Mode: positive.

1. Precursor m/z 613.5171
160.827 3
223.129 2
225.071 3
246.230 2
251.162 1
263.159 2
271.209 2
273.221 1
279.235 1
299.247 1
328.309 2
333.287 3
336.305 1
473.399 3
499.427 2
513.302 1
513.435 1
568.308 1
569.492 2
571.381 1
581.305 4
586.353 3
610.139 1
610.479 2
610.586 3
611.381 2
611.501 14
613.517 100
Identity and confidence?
Tentative composition C40H69O4+. This scan alone may not settle the call. RT = 867 s

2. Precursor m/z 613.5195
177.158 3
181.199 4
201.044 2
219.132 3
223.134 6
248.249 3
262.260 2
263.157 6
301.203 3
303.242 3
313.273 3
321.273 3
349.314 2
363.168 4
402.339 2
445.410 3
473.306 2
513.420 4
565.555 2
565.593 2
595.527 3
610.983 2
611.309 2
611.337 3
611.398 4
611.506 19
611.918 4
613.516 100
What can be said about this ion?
Tentative composition C40H69O4+. This scan alone may not settle the call. RT = 859 s

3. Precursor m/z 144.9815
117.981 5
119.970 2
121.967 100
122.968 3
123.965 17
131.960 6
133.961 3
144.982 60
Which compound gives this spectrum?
Likely inorganic or metal-containing ion. Estimated probability 0.80. RT = 863 s

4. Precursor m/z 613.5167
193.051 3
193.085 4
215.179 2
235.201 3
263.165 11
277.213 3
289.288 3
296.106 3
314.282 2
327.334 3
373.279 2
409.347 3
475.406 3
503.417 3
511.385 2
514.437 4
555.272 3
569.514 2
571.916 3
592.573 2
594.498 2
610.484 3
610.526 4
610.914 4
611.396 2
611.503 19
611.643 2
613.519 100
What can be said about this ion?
Tentative composition C40H69O4+. This scan alone may not settle the call. RT = 858 s

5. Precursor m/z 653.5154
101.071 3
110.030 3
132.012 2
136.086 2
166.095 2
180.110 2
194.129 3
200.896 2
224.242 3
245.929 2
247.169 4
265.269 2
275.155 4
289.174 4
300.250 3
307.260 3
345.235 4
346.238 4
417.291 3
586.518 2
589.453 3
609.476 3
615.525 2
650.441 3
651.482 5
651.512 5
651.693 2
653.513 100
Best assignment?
Tentative composition C40H70NaO5+. This ion alone may not settle the call. RT = 842 s

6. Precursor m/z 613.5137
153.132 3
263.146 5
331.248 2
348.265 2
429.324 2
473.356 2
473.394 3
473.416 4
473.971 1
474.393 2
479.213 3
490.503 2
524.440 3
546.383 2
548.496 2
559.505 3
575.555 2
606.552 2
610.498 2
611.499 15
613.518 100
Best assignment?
Tentative composition C40H69O4+. This scan alone may not settle the call. RT = 866 s

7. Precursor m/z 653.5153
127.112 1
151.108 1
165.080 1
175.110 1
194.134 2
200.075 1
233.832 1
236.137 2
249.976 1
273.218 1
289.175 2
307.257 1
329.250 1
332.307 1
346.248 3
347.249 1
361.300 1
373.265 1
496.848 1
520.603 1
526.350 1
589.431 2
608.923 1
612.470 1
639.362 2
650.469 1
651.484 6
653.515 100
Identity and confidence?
Tentative composition C40H70NaO5+. This ion alone may not settle the call. RT = 841 s

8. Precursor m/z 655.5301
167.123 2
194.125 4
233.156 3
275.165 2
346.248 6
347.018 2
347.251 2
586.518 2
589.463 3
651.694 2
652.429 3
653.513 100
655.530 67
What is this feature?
Tentative composition C42H71O5+. This scan alone may not settle the call. RT = 839 s

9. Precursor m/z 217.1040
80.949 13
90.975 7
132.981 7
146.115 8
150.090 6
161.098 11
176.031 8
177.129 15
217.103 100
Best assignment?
Likely inorganic or metal-containing ion. This scan alone may not settle the call. Estimated probability 0.78. RT = 870 s

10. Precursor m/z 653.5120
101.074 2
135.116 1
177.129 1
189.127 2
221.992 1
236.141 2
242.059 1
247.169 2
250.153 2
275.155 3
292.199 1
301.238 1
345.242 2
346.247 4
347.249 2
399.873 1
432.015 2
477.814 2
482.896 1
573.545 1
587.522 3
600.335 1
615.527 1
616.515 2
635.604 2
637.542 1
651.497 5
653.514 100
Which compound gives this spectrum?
Tentative composition C40H70NaO5+. This ion alone may not settle the call. RT = 840 s

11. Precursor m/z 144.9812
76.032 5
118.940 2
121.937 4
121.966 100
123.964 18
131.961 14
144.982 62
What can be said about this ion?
Likely inorganic or metal-containing ion. Estimated probability 0.80. RT = 862 s

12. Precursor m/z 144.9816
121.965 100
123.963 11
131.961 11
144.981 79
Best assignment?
Likely inorganic or metal-containing ion. Estimated probability 0.80. RT = 865 s

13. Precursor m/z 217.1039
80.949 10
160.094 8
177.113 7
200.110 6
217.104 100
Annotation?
Likely inorganic or metal-containing ion. This scan alone may not settle the call. Estimated probability 0.78. RT = 871 s

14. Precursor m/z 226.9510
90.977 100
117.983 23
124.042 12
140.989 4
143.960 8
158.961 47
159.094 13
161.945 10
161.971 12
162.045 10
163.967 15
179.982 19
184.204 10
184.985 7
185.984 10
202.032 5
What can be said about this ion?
Likely inorganic or metal-containing ion. Estimated probability 0.80. RT = 871 s

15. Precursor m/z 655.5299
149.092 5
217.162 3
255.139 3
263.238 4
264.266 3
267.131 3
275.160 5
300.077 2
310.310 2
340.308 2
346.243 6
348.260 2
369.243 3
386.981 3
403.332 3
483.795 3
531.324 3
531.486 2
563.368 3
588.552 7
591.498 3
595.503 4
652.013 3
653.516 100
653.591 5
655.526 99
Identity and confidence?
Tentative composition C40H72NaO5+. This scan alone may not settle the call. RT = 851 s

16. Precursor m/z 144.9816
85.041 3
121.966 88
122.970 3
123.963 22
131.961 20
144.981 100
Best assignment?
Tentative composition C5H2N2NaS+. This scan alone may not settle the call. Much of the strong signal is not assigned to this ion. RT = 864 s

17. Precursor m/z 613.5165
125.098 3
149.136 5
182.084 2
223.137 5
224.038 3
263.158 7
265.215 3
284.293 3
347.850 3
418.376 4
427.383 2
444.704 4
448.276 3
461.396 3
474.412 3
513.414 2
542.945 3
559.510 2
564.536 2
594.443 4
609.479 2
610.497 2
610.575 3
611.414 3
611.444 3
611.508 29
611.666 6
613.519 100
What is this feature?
Tentative composition C40H69O4+. This scan alone may not settle the call. RT = 860 s

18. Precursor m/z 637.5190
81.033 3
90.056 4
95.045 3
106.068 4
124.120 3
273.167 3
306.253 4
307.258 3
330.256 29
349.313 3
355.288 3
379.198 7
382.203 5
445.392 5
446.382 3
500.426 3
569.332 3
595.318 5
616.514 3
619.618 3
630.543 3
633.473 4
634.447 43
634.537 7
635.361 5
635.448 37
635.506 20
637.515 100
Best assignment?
Tentative composition C40H70NaO4+. This ion alone may not settle the call. RT = 844 s

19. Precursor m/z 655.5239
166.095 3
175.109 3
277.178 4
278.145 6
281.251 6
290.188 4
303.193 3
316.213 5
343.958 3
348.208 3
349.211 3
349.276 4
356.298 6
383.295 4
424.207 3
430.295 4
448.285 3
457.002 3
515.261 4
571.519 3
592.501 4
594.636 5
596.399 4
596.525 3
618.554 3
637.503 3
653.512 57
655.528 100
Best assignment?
Tentative composition C40H72NaO5+. This scan alone may not settle the call. RT = 856 s

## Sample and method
Organism: Mus musculus
MS platform: maXis
Preparation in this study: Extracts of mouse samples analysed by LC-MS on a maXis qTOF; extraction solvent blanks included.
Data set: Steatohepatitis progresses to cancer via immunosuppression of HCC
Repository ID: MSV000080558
